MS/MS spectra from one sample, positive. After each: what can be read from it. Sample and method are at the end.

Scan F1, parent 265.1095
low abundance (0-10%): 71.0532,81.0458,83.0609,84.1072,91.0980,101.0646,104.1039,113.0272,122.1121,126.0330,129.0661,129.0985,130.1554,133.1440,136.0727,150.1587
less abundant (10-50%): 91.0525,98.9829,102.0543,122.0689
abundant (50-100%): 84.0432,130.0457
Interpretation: Tentative composition C12H17N4OS+. This spectrum alone may not be enough to confirm it. RT = 0.6 min

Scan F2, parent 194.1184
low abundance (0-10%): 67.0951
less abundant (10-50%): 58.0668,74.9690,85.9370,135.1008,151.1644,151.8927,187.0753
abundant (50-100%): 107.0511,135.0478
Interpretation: Tentative composition C11H16NO2+. A better scan would help confirm this. Much of the strong signal is not assigned to this ion. RT = 0.3 min

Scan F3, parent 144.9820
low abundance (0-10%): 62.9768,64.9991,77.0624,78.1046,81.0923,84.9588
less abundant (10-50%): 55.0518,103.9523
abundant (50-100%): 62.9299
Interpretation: Reads as inorganic or metal-containing ion. Estimated probability 0.80. RT = 0.3 min

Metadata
Study design: Urine metabolomics of patients with minimal change disease and focal segmental glomerulosclerosis compared with healthy controls, to understand glomerular disease pathophysiology. These runs are pooled urine samples per group acquired for MS/MS in positive mode.
Preparation in this study: Urine frozen at -80 C; analysed by Q-TOF LC-MS/MS in positive mode; pooled group samples injected at two volumes.
Run type: pooled QC
Method: Q-TOF LC-MS/MS positive mode
Dataset: Metabolomics Workbench ST000329 - GNPS - Minimal change disease and focal segmental sclerosis in urine
Keywords: Metabolomics Workbench, ST000329, Metabolomics
MassIVE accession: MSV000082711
